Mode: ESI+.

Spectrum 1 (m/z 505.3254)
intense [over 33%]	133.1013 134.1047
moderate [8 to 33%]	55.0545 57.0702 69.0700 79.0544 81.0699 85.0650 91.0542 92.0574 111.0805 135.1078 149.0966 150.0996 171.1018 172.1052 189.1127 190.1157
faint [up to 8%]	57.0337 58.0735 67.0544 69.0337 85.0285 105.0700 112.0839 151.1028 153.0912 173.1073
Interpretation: Fragments with one fitting formula: 173.1073 C11H13N2+, 171.1018 C9H15O3+, 149.0966 C10H13O+, 133.1013 C10H13+, 111.0805 C7H11O+, 105.0700 C8H9+, 91.0542 C7H7+, 85.0650 C5H9O+, 85.0285 C4H5O2+, 81.0699 C6H9+, 79.0544 C6H7+, 69.0700 C5H9+, 69.0337 C4H5O+, 67.0544 C5H7+, 57.0702 C4H9+, 57.0337 C3H5O+, 55.0545 C4H7+. Possible markers: 91.0542 (benzyl or tropylium). No confident formula. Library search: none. RT 8.1 min.

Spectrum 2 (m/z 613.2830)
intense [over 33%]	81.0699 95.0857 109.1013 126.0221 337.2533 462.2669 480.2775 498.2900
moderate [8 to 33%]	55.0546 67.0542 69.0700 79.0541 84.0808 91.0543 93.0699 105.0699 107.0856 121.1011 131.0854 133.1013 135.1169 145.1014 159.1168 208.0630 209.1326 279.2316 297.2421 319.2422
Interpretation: Tentative composition C26H49N2O10S2+. RT 8.0 min.
Annotated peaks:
- 55.0546: C4H7+
- 67.0542: C5H7+
- 69.0700: C5H9+
- 79.0541: C6H7+
- 81.0699: C6H9+
- 84.0808: C5H10N+
- 91.0543: C7H7+
- 93.0699: C7H9+
- 95.0857: C7H11+
- 105.0699: C8H9+
- 107.0856: C8H11+
- 109.1013: C8H13+
- 121.1011: C9H13+
- 126.0221: C2H8NO3S+
- 131.0854: C10H11+
- 133.1013: C10H13+
- 135.1169: C10H15+
- 145.1014: C11H13+
- 159.1168: C12H15+
- 279.2316: C18H31O2+
- 297.2421: C18H33O3+
- 498.2900: C23H48NO6S2+

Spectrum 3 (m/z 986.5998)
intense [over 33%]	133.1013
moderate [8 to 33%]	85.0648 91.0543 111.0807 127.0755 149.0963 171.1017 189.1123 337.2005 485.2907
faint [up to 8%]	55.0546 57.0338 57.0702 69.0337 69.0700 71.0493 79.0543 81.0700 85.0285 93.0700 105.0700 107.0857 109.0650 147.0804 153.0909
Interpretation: [2M+NH4]+ of C29H40O6, probably CCCc1ccc(C2OC(C(O)CO)C3OC(c4ccc(CCC)cc4)OC(CCC)C3O2)cc1. Class: Benzene and substituted derivatives. This ion alone may not settle the call. RT 8.1 min.
Annotated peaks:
- 57.0702: C4H9+
- 69.0700: C5H9+
- 79.0543: C6H7+
- 81.0700: C6H9+
- 85.0285: C4H5O2+
- 85.0648: C5H9O+
- 91.0543: C7H7+ benzyl/tropylium
- 105.0700: C8H9+
- 111.0807: C7H11O+
- 127.0755: C7H11O2+
- 133.1013: C10H13+
- 149.0963: C10H13O+
- 153.0909: C9H13O2+
- 171.1017: C9H15O3+
- 189.1123: C9H17O4+
- 337.2005: C19H29O5+
- 485.2907: C29H41O6+

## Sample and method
Organism: Mus musculus
Instrument: Q Exactive
Study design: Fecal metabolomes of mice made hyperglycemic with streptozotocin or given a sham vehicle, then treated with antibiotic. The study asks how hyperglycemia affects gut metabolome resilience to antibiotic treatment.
Material: feces
Method: Q Exactive
Strain: C57BL/6J
Data set: Hyperglycemic Gut Antibiotic Resilience
Accession: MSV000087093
